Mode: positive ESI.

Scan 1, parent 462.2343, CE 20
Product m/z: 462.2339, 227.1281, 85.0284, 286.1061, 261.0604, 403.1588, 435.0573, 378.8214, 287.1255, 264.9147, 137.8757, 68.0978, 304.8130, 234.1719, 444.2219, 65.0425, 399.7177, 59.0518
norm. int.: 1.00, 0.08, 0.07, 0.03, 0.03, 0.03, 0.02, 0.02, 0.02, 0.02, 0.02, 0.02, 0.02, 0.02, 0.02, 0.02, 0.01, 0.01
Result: The ion is C21H36NO10+. A better scan would help confirm this.

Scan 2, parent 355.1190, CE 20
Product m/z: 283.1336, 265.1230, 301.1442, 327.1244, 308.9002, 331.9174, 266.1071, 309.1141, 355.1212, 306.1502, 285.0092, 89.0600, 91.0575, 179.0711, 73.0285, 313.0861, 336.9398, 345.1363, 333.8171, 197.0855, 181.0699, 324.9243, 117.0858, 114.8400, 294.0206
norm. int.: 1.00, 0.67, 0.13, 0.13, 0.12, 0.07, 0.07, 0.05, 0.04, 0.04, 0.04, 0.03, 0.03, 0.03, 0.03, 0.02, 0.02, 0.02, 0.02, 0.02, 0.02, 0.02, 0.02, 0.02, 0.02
ann: C18H19O3+, C18H17O2+, -, -, -, -, -, -, C20H19O6+ (precursor), -, -, -, -, -, -, -, -, -, -, -, -, -, -, -, -
Result: Tentative composition C20H19O6+.

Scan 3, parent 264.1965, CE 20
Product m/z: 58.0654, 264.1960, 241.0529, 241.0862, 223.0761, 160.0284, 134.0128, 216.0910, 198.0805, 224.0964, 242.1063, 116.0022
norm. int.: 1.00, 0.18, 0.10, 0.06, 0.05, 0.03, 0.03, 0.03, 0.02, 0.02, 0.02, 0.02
ann: C3H8N+, C16H26NO2+ (precursor), -, -, -, -, -, -, -, -, -, -
Result: [M+H]+ of C16H25NO2; best candidate, uncertain: Tramadol, COc1cccc(C2(O)CCCCC2CN(C)C)c1.
Chance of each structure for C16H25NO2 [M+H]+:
- Tramadol, COc1cccc(C2(O)CCCCC2CN(C)C)c1 (55%)
- Desvenlafaxine, CN(C)CC(c1ccc(O)cc1)C1(O)CCCCC1 (9%)
- CC1CCCC(CN(C)C)C1(O)c1cccc(O)c1 (5%)
- CC1CCC(CN(C)C)C(O)(c2cccc(O)c2)C1 (4%)
- not listed (27%)

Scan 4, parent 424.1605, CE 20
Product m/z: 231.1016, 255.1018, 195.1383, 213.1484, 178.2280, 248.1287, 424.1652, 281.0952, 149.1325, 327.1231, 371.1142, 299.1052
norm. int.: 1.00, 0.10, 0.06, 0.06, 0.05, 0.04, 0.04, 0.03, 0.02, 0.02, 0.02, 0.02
ann: C14H15O3+, C16H15O3+, C12H19O2+, C12H21O3+, -, C14H18NO3+, C20H26NO9+ (precursor), -, -, -, -, -
Result: [M+NH4]+ of C20H22O9; a weak lead is O=C(O)C1OC(Oc2cc(O)cc(CCc3cccc(O)c3)c2)C(O)C(O)C1O or something close to it.
Chance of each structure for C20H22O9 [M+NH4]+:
- O=C(O)C1OC(Oc2cccc(CCc3cc(O)cc(O)c3)c2)C(O)C(O)C1O (28%)
- O=C(O)C1OC(Oc2cc(O)cc(CCc3cccc(O)c3)c2)C(O)C(O)C1O (19%)
- O=C(O)C1OC(Oc2cc(O)cc(CCc3ccccc3O)c2)C(O)C(O)C1O (11%)
- dihydroresveratrol-3-O-glucuronide, O=C(O)C1OC(Oc2cc(O)cc(CCc3ccc(O)cc3)c2)C(O)C(O)C1O (7%)
- not listed (35%)

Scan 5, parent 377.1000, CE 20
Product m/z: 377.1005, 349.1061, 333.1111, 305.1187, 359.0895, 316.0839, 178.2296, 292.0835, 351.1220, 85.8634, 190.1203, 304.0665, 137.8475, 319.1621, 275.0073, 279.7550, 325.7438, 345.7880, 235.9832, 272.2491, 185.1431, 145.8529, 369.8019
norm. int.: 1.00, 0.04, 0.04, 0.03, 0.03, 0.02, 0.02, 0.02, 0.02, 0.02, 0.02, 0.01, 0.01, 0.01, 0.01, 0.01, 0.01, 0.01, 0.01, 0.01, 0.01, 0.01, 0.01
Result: C20H18NaO6+; most likely C20H18O6 as [M+Na]+. No structure assigned.

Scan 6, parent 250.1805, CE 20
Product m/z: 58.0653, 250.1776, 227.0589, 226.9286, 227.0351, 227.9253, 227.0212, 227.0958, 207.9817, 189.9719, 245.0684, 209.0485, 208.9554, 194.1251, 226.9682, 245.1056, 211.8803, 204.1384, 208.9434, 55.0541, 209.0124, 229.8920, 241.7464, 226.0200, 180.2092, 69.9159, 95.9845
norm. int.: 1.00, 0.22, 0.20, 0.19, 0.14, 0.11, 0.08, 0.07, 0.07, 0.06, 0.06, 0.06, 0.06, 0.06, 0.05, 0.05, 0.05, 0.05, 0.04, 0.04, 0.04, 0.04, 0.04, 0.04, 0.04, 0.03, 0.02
ann: C3H8N+, C15H24NO2+ (precursor), -, -, -, -, -, -, -, -, -, -, -, -, -, -, -, C13H18NO+, -, C4H7+, -, -, -, -, -, -, -
Result: [M+H]+ of C15H23NO2; best candidate, uncertain: N,O-Desmethyltramadol, CN(C)CC1CCCCC1(O)c1cccc(O)c1.
Chance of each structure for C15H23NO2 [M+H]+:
- N,O-Desmethyltramadol, CN(C)CC1CCCCC1(O)c1cccc(O)c1 (56%)
- COc1cccc(C2(O)CCCC2CN(C)C)c1 (4%)
- not listed (40%)

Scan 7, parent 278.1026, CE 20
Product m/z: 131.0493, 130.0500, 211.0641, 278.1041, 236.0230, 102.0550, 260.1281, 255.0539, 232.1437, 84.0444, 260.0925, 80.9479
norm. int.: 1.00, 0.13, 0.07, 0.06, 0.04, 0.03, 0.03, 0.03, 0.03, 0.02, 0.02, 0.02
ann: C9H7O+, C5H8NO3+, -, C14H16NO5+ (precursor), -, -, -, -, -, -, -, -
Result: [M+H]+ of C14H15NO5; best candidate, uncertain: 2-[[(E)-3-phenylprop-2-enoyl]amino]pentanedioic acid, O=C(O)CCC(NC(=O)C=Cc1ccccc1)C(=O)O. Class: Carboxylic acids and derivatives.
Chance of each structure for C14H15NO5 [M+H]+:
- 2-[[(E)-3-phenylprop-2-enoyl]amino]pentanedioic acid, O=C(O)CCC(NC(=O)C=Cc1ccccc1)C(=O)O (59%)
- 2-[(4-ethenylbenzoyl)amino]pentanedioic acid, C=Cc1ccc(C(=O)NC(CCC(=O)O)C(=O)O)cc1 (16%)
- not listed (25%)

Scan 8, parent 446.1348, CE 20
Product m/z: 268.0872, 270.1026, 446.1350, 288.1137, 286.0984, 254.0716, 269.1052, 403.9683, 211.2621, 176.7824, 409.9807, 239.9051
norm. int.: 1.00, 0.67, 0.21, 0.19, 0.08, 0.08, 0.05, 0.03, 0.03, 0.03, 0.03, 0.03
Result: Neutral losses: C6H8O6 to 270.1026. Candidate ion formulas, none certain: C24H20N3O6+ (score 0.63, explains 74%). The first would be C24H19N3O6 as [M+H]+. If C24H20N3O6+: fragment formulas: 288.1137 C18H14N3O+, 286.0984 C18H12N3O+, 270.1026 C18H12N3+, 268.0872 C18H10N3+.

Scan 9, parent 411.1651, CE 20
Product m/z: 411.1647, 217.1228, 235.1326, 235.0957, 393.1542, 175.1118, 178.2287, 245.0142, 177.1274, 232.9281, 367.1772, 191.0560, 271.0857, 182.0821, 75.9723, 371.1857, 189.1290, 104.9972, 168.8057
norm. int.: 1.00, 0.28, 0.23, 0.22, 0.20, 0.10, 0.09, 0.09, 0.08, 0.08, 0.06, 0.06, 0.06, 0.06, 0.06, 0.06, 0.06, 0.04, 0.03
ann: C20H27O9+ (precursor), C14H17O2+, C14H19O3+, -, C20H25O8+, C12H15O+, -, -, C12H17O+, -, -, C7H11O6+, -, -, -, -, -, -, -
Result: Tentative composition C20H27O9+.

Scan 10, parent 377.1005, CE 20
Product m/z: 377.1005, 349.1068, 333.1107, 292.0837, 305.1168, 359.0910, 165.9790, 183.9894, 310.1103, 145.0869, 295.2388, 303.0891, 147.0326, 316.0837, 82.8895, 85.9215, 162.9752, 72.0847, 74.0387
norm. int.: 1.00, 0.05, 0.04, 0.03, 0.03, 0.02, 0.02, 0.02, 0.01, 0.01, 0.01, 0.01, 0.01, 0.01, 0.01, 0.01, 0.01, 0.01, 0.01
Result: Tentative composition C20H18NaO6+. A better scan would help confirm this.

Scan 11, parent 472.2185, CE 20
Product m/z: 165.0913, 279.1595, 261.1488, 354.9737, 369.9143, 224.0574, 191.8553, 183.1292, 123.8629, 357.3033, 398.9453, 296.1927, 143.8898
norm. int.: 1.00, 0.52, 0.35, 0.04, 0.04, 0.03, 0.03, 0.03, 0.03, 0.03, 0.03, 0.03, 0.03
ann: C10H13O2+, C16H23O4+, C16H21O3+, -, -, -, -, -, -, -, -, -, -
Result: Likely alpha-CEHC glucuronide, Cc1c(C)c2c(c(C)c1OC1OC(C(=O)O)C(O)C(O)C1O)CCC(C)(CCC(=O)O)O2 or a close isomer (C22H30O10, [M+NH4]+).
Chance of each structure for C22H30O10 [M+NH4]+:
- alpha-CEHC glucuronide, Cc1c(C)c2c(c(C)c1OC1OC(C(=O)O)C(O)C(O)C1O)CCC(C)(CCC(=O)O)O2 (35%)
- not listed (65%)

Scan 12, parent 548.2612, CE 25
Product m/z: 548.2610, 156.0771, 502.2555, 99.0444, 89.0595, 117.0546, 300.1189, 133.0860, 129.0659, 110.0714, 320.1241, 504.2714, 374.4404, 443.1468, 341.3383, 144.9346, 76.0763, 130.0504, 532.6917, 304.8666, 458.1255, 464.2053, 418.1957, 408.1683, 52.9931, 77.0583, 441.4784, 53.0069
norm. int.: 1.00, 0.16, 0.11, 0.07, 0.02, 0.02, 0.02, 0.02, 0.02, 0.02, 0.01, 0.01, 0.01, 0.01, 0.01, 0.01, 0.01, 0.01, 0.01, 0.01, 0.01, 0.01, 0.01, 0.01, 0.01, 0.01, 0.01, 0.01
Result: Neutral losses: CH2O2 to 502.2555. Candidate ion formulas, none certain: C27H38N3O9+ (score 0.68, explains 71%). The first would be C27H37N3O9 as [M+H]+. If C27H38N3O9+: fragment formulas: 504.2714 C26H38N3O7+, 502.2555 C26H36N3O7+, 320.1241 C15H18N3O5+, 300.1189 C12H18N3O6+, 156.0771 C6H10N3O2+, 133.0860 C6H13O3+, 130.0504 C5H8NO3+, 129.0659 C5H9N2O2+, 117.0546 C5H9O3+, 110.0714 C5H8N3+, 99.0444 C5H7O2+, 89.0595 C4H9O2+, 76.0763 C3H10NO+.

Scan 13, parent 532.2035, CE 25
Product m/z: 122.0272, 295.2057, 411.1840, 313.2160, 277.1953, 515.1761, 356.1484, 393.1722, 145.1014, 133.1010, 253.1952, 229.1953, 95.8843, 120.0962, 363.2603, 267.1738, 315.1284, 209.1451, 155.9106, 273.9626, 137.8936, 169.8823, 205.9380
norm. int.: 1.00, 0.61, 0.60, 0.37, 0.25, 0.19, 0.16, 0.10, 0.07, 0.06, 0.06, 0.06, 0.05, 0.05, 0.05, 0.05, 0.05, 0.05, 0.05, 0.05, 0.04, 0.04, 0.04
ann: C3H8NO2S+, C21H27O+, C21H31O6S+, C21H29O2+, C21H25+, C24H35O8S2+, C18H28O3S2+•, -, C11H13+, C10H13+, C19H25+, C17H25+, -, -, -, C19H23O+, -, -, -, -, -, -, -
Result: Tentative composition C24H38NO8S2+.

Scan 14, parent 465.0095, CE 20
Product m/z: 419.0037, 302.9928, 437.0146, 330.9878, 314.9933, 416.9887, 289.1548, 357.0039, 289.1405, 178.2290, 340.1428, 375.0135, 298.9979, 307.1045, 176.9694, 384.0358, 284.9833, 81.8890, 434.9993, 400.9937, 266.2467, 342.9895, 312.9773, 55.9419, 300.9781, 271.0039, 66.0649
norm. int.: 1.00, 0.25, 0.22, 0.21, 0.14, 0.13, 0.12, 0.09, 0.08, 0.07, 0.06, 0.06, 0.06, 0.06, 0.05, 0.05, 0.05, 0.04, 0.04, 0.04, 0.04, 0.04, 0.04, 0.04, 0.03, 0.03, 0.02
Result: Neutral losses: CO to 437.0146, CH2O2 to 419.0037.

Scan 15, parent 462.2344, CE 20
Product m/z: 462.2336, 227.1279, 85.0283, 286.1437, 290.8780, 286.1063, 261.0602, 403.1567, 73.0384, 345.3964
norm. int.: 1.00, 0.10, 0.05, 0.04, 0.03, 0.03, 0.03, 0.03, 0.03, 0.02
ann: C21H36NO10+ (precursor), C12H19O4+, C4H5O2+, -, -, -, C10H13O8+, -, -, -
Result: Tentative composition C21H36NO10+.

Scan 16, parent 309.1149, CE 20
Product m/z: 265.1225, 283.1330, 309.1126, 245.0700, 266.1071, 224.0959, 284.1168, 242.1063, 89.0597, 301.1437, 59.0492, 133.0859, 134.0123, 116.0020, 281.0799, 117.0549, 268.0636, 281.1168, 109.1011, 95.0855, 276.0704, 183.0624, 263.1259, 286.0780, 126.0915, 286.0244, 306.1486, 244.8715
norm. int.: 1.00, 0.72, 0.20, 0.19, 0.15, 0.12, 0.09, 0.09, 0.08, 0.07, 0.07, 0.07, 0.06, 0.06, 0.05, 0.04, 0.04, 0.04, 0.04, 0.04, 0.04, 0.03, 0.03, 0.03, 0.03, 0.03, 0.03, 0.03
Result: Likely calcium adduct ion: CaC13H21N2O4+.

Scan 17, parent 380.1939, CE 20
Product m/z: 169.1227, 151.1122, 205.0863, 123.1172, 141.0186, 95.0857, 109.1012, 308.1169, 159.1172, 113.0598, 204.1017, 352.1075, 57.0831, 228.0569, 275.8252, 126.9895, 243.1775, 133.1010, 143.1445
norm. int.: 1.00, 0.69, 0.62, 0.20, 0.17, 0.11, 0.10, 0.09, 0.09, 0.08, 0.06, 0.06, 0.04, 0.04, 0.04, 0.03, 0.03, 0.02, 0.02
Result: By mass alone: 169.1227 C10H17O2+, 159.1172 C12H15+, 151.1122 C10H15O+, 141.0186 C6H5O4+, 123.1172 C9H15+, 113.0598 C6H9O2+, 109.1012 C8H13+, 95.0857 C7H11+.

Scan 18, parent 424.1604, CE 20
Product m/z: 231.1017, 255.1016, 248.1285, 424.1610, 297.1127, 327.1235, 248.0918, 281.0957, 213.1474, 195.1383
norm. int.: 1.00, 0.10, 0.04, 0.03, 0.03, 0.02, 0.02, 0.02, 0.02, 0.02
ann: C14H15O3+, C16H15O3+, -, C20H26NO9+ (precursor), -, -, -, -, -, -
Result: [M+NH4]+ of C20H22O9; a weak lead is O=C(O)C1OC(Oc2cc(O)cc(CCc3cccc(O)c3)c2)C(O)C(O)C1O or something close to it. Class: Stilbenes.
Chance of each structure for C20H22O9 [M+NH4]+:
- O=C(O)C1OC(Oc2cccc(CCc3cc(O)cc(O)c3)c2)C(O)C(O)C1O (28%)
- O=C(O)C1OC(Oc2cc(O)cc(CCc3cccc(O)c3)c2)C(O)C(O)C1O (19%)
- O=C(O)C1OC(Oc2cc(O)cc(CCc3ccccc3O)c2)C(O)C(O)C1O (11%)
- dihydroresveratrol-3-O-glucuronide, O=C(O)C1OC(Oc2cc(O)cc(CCc3ccc(O)cc3)c2)C(O)C(O)C1O (7%)
- not listed (35%)

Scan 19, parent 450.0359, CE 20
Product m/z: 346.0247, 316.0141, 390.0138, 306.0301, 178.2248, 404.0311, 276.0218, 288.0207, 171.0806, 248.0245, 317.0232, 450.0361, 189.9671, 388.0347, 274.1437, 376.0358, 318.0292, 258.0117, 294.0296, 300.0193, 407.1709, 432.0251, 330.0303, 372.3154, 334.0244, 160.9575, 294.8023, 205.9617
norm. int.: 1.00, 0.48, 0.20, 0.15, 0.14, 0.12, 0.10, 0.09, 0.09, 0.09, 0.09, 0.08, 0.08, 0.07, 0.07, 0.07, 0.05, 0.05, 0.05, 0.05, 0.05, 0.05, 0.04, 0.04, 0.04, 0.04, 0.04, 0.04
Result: Neutral losses: CH2O2 to 404.0311, C2H4O2 to 390.0138.

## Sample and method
Study organism: Homo sapiens
Study: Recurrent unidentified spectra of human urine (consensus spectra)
